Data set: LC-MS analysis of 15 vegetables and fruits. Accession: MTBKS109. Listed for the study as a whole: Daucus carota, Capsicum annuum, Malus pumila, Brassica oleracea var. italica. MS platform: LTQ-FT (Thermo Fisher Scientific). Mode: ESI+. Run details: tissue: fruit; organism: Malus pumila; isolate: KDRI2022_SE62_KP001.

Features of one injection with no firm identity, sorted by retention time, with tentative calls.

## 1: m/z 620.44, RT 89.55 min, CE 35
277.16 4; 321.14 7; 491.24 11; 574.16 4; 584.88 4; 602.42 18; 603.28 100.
Tentative composition C32H62NO10+. The call may need more than this one scan.

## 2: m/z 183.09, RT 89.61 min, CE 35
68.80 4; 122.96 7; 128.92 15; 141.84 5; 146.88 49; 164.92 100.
Tentative composition C6H15O6+. The call may need more than this one scan.

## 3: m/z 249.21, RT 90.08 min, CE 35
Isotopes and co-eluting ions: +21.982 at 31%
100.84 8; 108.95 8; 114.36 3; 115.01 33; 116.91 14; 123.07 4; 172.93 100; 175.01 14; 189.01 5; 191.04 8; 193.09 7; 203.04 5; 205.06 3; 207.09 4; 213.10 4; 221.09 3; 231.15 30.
Tentative composition C13H29O4+. The call may need more than this one scan.

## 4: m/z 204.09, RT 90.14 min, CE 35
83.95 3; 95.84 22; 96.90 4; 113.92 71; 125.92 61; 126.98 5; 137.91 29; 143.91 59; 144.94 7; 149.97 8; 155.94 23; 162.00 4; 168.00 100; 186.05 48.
Tentative composition C8H14NO5+. The call may need more than this one scan.

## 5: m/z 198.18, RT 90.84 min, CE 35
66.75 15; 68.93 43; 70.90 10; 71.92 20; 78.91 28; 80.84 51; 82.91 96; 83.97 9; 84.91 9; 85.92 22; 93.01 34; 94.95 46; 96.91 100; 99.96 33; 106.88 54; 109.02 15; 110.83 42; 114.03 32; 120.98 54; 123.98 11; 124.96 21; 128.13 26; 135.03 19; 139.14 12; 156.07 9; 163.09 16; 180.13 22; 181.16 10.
Tentative composition C12H24NO+. The call may need more than this one scan.

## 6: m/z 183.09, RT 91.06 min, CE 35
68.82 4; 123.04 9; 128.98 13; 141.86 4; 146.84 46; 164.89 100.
Tentative composition C6H15O6+. The call may need more than this one scan.

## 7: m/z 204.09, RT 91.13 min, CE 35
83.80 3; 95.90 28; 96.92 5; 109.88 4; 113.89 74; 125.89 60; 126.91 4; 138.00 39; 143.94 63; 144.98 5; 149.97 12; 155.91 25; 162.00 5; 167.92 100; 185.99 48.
Tentative composition C8H14NO5+. The call may need more than this one scan.

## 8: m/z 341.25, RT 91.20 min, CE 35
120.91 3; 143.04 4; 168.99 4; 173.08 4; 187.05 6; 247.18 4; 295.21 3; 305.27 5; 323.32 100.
Tentative composition C23H33O2+. The call may need more than this one scan.

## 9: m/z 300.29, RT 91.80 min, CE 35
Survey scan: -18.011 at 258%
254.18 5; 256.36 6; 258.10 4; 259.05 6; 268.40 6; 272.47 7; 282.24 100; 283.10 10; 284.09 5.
Tentative composition C18H38NO2+. The call may need more than this one scan.

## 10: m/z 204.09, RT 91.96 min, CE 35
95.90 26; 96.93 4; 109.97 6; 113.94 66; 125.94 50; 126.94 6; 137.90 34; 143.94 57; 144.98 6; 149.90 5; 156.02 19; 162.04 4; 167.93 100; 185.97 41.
Tentative composition C8H14NO5+. The call may need more than this one scan.

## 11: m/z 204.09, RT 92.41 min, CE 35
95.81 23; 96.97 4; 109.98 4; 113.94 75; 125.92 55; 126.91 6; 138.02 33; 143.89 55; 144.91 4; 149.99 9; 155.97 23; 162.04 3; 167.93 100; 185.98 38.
Tentative composition C8H14NO5+. The call may need more than this one scan.

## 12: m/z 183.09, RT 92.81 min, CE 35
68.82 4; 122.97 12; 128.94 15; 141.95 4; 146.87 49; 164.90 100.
Tentative composition C6H15O6+. The call may need more than this one scan.

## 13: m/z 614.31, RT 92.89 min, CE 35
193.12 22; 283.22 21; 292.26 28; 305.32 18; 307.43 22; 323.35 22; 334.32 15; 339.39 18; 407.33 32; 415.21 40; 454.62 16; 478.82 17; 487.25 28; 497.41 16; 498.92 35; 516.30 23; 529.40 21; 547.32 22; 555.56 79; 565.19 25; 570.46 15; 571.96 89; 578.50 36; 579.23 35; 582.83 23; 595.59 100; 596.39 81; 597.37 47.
Tentative composition C26H44N7O10+. The call may need more than this one scan.

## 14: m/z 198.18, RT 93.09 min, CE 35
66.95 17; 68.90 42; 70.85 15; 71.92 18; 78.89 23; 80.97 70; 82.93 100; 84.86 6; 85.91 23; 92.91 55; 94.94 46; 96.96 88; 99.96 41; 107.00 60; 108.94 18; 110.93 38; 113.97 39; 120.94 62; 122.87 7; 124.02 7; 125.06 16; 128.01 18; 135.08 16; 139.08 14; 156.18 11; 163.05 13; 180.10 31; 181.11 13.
Tentative composition C12H24NO+. The call may need more than this one scan.

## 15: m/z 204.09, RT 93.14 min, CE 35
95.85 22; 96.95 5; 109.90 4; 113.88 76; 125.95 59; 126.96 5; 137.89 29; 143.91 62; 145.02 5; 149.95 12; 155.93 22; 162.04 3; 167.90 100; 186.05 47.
Tentative composition C8H14NO5+. The call may need more than this one scan.
